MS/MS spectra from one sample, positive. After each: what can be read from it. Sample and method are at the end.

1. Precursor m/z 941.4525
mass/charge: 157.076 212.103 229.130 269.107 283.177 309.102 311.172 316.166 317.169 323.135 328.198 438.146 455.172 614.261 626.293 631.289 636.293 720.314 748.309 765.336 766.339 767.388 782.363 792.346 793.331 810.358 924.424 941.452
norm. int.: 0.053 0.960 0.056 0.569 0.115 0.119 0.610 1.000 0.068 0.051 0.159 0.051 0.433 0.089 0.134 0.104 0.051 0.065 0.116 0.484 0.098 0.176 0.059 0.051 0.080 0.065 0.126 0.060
Precursor loses NH3 to 924.424. Fragments with one fitting formula: 157.076 C10H9N2+. No confident formula. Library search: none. Elutes at 241 s.

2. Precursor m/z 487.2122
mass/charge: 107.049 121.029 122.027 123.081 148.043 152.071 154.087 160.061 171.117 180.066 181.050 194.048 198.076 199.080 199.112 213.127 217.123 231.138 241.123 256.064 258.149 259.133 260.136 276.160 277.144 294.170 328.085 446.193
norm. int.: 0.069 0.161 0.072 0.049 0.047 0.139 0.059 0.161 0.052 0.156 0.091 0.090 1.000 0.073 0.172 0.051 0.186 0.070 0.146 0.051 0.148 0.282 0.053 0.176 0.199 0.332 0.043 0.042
Fragments with one fitting formula: 171.117 C13H15+, 154.087 C8H12NO2+, 152.071 C8H10NO2+, 107.049 C7H7O+. No confident formula. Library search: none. Elutes at 243 s.

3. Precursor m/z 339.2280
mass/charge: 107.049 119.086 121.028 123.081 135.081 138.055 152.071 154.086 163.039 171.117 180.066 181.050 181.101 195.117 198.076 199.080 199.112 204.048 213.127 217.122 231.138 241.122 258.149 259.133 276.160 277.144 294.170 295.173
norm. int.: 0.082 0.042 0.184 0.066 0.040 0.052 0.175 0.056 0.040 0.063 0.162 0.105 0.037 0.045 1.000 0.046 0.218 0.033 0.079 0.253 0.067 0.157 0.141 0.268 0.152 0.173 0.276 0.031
Precursor loses C2H7N to 294.170. Fragments with one fitting formula: 171.117 C13H15+, 154.086 C8H12NO2+, 152.071 C8H10NO2+, 138.055 C7H8NO2+, 123.081 C8H11O+, 107.049 C7H7O+. No confident formula. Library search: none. Elutes at 245 s.

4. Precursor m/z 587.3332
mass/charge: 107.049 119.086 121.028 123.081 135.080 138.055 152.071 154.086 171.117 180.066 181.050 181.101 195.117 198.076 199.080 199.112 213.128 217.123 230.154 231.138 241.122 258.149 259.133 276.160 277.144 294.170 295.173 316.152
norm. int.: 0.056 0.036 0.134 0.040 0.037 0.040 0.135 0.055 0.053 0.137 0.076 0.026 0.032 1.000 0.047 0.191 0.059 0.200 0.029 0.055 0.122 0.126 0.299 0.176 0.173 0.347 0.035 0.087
Ion formula probably C32H47N2O8+. Elutes at 246 s.
Peaks:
107.049 C7H7O+
121.028 C7H5O2+
152.071 C8H10NO2+
154.086 C8H12NO2+
171.117 C13H15+
180.066 C9H10NO3+
181.050 C9H9O4+
198.076 C9H12NO4+
199.112 C14H15O+
213.128 C15H17O+
217.123 C14H17O2+
231.138 C15H19O2+
241.122 C16H17O2+
258.149 C16H20NO2+
259.133 C16H19O3+
276.160 C16H22NO3+
277.144 C16H21O4+
294.170 C16H24NO4+
Chance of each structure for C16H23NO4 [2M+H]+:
14% Streptimidone, C=CC(C)=CC(C)C(=O)CC(O)CC1CC(=O)NC(=O)C1
86% other

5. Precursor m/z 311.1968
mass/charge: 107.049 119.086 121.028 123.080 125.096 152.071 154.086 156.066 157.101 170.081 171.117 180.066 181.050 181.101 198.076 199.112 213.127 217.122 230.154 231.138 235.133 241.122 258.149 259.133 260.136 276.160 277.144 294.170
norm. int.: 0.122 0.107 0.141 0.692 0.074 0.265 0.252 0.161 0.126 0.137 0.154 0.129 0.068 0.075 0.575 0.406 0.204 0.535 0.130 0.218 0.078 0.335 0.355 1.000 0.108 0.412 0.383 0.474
C16H27N2O4+; most likely C16H23NO4 as [M+NH4]+. No structure assigned. Elutes at 248 s.
Peaks:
107.049 C7H7O+
119.086 C9H11+
121.028 C7H5O2+
123.080 C8H11O+
125.096 C8H13O+
152.071 C8H10NO2+
154.086 C8H12NO2+
156.066 C7H10NO3+
157.101 C12H13+
170.081 C8H12NO3+
171.117 C13H15+
180.066 C9H10NO3+
181.050 C9H9O4+
181.101 C14H13+
198.076 C9H12NO4+
199.112 C14H15O+
213.127 C15H17O+
217.122 C14H17O2+
230.154 C15H20NO+
231.138 C15H19O2+
235.133 C14H19O3+
258.149 C16H20NO2+
276.160 C16H22NO3+
294.170 C16H24NO4+
Chance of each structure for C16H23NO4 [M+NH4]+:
10% Streptimidone, C=CC(C)=CC(C)C(=O)CC(O)CC1CC(=O)NC(=O)C1
4% C=CC(C)=CC(C)C(=O)C=CCC(CC(N)=O)CC(=O)O
86% other

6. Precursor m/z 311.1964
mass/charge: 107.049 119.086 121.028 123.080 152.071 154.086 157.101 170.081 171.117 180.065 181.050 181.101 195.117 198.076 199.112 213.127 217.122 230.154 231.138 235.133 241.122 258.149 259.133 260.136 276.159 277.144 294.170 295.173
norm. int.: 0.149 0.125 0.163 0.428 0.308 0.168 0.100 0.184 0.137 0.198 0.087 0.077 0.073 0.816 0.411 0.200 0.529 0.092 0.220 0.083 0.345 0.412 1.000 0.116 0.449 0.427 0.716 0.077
C16H27N2O4+; most likely C16H23NO4 as [M+NH4]+. No structure assigned. Elutes at 253 s.
Peaks:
107.049 C7H7O+
119.086 C9H11+
121.028 C7H5O2+
123.080 C8H11O+
152.071 C8H10NO2+
154.086 C8H12NO2+
157.101 C12H13+
170.081 C8H12NO3+
171.117 C13H15+
180.065 C9H10NO3+
181.050 C9H9O4+
181.101 C14H13+
195.117 C15H15+
198.076 C9H12NO4+
199.112 C14H15O+
213.127 C15H17O+
217.122 C14H17O2+
230.154 C15H20NO+
231.138 C15H19O2+
235.133 C14H19O3+
258.149 C16H20NO2+
276.159 C16H22NO3+
294.170 C16H24NO4+
Chance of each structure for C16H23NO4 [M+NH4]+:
10% Streptimidone, C=CC(C)=CC(C)C(=O)CC(O)CC1CC(=O)NC(=O)C1
4% C=CC(C)=CC(C)C(=O)C=CCC(CC(N)=O)CC(=O)O
86% other

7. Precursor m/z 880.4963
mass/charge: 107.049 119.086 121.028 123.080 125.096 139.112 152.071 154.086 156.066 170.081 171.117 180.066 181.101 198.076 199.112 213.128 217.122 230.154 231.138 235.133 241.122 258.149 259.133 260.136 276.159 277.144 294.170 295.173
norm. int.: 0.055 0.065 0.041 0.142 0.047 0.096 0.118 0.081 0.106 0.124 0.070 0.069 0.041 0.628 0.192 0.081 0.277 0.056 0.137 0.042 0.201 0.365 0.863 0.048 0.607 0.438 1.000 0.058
Fragments with one fitting formula: 171.117 C13H15+, 152.071 C8H10NO2+, 119.086 C9H11+, 107.049 C7H7O+. No confident formula. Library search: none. Elutes at 254 s.

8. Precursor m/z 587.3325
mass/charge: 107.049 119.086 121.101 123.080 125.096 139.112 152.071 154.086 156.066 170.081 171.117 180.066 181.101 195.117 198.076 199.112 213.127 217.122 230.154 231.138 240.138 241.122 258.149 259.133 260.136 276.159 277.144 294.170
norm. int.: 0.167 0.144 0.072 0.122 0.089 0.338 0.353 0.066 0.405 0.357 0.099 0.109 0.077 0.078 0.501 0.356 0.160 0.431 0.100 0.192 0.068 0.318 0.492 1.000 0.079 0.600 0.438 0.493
Ion formula probably C32H47N2O8+. Elutes at 256 s.
Peaks:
107.049 C7H7O+
119.086 C9H11+
121.101 C9H13+
123.080 C8H11O+
125.096 C8H13O+
139.112 C9H15O+
152.071 C8H10NO2+
154.086 C8H12NO2+
156.066 C7H10NO3+
170.081 C8H12NO3+
171.117 C13H15+
180.066 C9H10NO3+
181.101 C14H13+
195.117 C15H15+
198.076 C9H12NO4+
199.112 C14H15O+
213.127 C15H17O+
217.122 C14H17O2+
230.154 C15H20NO+
231.138 C15H19O2+
240.138 C16H18NO+
241.122 C16H17O2+
258.149 C16H20NO2+
259.133 C16H19O3+
276.159 C16H22NO3+
277.144 C16H21O4+
294.170 C16H24NO4+

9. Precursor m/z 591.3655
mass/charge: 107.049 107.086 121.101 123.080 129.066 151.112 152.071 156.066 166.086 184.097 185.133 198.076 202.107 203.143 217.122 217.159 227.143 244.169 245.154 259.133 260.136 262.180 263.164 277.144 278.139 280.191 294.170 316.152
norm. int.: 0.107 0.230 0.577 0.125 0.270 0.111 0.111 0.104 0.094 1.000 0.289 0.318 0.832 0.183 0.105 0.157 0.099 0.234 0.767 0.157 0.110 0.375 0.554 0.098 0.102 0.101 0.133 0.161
Ion formula probably C32H51N2O8+. Elutes at 257 s.
Peaks:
107.049 C7H7O+
107.086 C8H11+
121.101 C9H13+
123.080 C8H11O+
129.066 C5H9N2O2+
151.112 C10H15O+
152.071 C8H10NO2+
156.066 C7H10NO3+
166.086 C9H12NO2+
184.097 C9H14NO3+
185.133 C14H17+
198.076 C9H12NO4+
202.107 C9H16NO4+
203.143 C14H19O+
217.122 C14H17O2+
217.159 C15H21O+
227.143 C16H19O+
244.169 C16H22NO+
245.154 C16H21O2+
259.133 C16H19O3+
262.180 C16H24NO2+
263.164 C16H23O3+
277.144 C16H21O4+
278.139 C15H20NO4+
280.191 C16H26NO3+
294.170 C16H24NO4+
316.152 C15H24O7+•

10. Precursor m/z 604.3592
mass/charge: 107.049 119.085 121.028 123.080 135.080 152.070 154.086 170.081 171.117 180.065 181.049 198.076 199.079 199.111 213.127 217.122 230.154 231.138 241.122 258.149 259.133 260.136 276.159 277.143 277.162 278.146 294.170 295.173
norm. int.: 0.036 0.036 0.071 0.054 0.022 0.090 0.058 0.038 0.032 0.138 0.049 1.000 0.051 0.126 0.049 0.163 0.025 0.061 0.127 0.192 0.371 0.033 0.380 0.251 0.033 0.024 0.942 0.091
Ion formula probably C32H50N3O8+. Another ion of the same compound would help confirm this. Elutes at 258 s.
Peaks:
121.028 C7H5O2+
123.080 C8H11O+
152.070 C8H10NO2+
154.086 C8H12NO2+
180.065 C9H10NO3+
181.049 C9H9O4+
198.076 C9H12NO4+
199.111 C14H15O+
213.127 C15H17O+
217.122 C14H17O2+
231.138 C15H19O2+
241.122 C16H17O2+
258.149 C16H20NO2+
259.133 C16H19O3+
276.159 C16H22NO3+
277.143 C16H21O4+
294.170 C16H24NO4+

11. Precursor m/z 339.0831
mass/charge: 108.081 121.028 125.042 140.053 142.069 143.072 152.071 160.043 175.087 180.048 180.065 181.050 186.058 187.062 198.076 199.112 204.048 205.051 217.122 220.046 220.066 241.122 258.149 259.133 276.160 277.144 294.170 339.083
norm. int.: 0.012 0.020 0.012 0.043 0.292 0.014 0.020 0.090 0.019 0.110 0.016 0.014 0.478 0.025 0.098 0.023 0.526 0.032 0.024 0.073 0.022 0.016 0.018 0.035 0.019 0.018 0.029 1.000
Tentatively Thiazostatin B, CN1C(C2CSC(c3ccccc3O)=N2)SCC1(C)C(=O)O or a related isomer (C15H18N2O3S2, [M+H]+). Likely class: Carboxylic acids and derivatives. Elutes at 258 s.
Peaks:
140.053 C7H10NS+
142.069 C7H12NS+
160.043 C6H10NO2S+
180.048 C9H10NOS+
186.058 C8H12NO2S+
199.112 C14H15O+
204.048 C11H10NOS+
217.122 C14H17O2+
220.046 C8H14NO2S2+
339.083 C15H19N2O3S2+ (precursor)

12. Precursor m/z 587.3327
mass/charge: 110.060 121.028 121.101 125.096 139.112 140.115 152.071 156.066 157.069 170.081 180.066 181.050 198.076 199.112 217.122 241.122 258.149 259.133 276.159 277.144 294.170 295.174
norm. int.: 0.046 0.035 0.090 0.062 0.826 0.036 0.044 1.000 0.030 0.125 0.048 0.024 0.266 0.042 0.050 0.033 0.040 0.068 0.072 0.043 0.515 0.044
Ion formula probably C32H47N2O8+. Elutes at 262 s.
Peaks:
110.060 C6H8NO+
121.101 C9H13+
125.096 C8H13O+
139.112 C9H15O+
152.071 C8H10NO2+
156.066 C7H10NO3+
170.081 C8H12NO3+
180.066 C9H10NO3+
198.076 C9H12NO4+
199.112 C14H15O+
217.122 C14H17O2+
259.133 C16H19O3+
276.159 C16H22NO3+
277.144 C16H21O4+
294.170 C16H24NO4+

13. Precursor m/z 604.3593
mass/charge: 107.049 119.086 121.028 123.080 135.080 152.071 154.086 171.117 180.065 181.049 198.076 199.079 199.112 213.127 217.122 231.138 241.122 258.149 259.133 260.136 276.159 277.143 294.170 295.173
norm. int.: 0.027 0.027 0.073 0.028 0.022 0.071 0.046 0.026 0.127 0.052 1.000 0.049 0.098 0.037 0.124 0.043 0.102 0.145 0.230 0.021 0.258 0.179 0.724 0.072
Ion formula probably C32H50N3O8+. Another ion of the same compound would help confirm this. Elutes at 263 s.
Peaks:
121.028 C7H5O2+
152.071 C8H10NO2+
154.086 C8H12NO2+
180.065 C9H10NO3+
181.049 C9H9O4+
198.076 C9H12NO4+
199.112 C14H15O+
217.122 C14H17O2+
231.138 C15H19O2+
241.122 C16H17O2+
258.149 C16H20NO2+
259.133 C16H19O3+
276.159 C16H22NO3+
277.143 C16H21O4+
294.170 C16H24NO4+

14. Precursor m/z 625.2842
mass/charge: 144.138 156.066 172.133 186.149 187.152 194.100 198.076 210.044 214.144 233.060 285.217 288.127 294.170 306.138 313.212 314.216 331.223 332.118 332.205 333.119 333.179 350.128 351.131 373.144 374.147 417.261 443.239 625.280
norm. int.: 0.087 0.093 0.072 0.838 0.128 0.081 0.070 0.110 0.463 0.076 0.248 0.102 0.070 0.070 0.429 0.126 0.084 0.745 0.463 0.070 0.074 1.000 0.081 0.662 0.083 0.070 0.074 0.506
Fragments with one fitting formula: 172.133 C9H18NO2+, 156.066 C7H10NO3+, 144.138 C8H18NO+. No confident formula. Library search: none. Elutes at 263 s.

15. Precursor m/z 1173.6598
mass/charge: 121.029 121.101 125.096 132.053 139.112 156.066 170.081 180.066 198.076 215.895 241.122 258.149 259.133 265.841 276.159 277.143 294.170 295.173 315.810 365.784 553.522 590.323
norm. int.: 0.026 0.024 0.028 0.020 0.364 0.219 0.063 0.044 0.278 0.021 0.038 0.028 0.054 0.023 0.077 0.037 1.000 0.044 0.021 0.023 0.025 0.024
Fragments with one fitting formula: 156.066 C7H10NO3+, 139.112 C9H15O+. No confident formula. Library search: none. Elutes at 264 s.

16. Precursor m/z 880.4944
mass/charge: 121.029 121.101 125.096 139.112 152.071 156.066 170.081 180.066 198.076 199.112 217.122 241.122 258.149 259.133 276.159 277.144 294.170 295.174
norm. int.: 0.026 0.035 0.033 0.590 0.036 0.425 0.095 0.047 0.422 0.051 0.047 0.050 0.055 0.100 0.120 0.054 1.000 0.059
Fragments with one fitting formula: 156.066 C7H10NO3+, 139.112 C9H15O+. No confident formula. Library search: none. Elutes at 265 s.

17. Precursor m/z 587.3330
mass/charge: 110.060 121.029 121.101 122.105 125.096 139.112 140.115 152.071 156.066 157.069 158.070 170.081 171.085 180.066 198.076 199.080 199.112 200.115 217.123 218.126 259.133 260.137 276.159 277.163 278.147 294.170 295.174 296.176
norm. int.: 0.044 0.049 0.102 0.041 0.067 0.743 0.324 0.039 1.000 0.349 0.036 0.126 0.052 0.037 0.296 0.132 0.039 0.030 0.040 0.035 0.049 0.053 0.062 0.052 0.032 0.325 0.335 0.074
Ion formula probably C32H47N2O8+. Elutes at 265 s.
Peaks:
110.060 C6H8NO+
121.029 C7H5O2+
121.101 C9H13+
125.096 C8H13O+
139.112 C9H15O+
156.066 C7H10NO3+
170.081 C8H12NO3+
198.076 C9H12NO4+
259.133 C16H19O3+
276.159 C16H22NO3+
294.170 C16H24NO4+
295.174 C13H27O7+
Chance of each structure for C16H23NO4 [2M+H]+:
16% Streptimidone, C=CC(C)=CC(C)C(=O)CC(O)CC1CC(=O)NC(=O)C1
84% other

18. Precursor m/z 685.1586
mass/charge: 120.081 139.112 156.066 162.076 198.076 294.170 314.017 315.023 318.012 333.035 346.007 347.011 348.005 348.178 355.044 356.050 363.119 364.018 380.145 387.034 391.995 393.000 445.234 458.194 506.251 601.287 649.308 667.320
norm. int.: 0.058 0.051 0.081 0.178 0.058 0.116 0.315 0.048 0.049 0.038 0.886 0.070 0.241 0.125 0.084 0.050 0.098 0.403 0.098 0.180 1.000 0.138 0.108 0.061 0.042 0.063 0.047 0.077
Fragments with one fitting formula: 156.066 C7H10NO3+, 120.081 C8H10N+. Ranked ion formulas (unconfirmed): C25H37N2O16S2+ (94% of fragment height). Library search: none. Elutes at 266 s.

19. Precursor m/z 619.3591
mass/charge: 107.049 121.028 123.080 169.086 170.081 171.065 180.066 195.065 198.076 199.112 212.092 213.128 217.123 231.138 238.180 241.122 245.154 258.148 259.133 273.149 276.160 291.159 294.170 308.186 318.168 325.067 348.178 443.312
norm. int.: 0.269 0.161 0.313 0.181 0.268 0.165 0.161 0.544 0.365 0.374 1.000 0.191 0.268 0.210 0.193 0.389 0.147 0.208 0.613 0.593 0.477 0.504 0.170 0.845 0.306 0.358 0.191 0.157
Ranked ion formulas (unconfirmed): C33H51N2O9+ (100% of fragment height). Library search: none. Elutes at 268 s.

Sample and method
Organism: Streptomyces sp.
Acquired on: Q Exactive
Study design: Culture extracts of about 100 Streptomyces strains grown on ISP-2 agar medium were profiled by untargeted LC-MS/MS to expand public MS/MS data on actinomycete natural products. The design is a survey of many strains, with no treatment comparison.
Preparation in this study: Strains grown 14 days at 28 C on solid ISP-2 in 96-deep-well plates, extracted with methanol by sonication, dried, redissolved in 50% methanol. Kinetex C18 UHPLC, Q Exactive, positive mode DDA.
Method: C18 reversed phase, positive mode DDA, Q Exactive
Extract: methanol
Time: 14 days
Medium: ISP-2 agar
Material: culture extract
Study: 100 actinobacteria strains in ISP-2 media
Tags: Streptomyces, Natural Products, Actinobacteria
Accession: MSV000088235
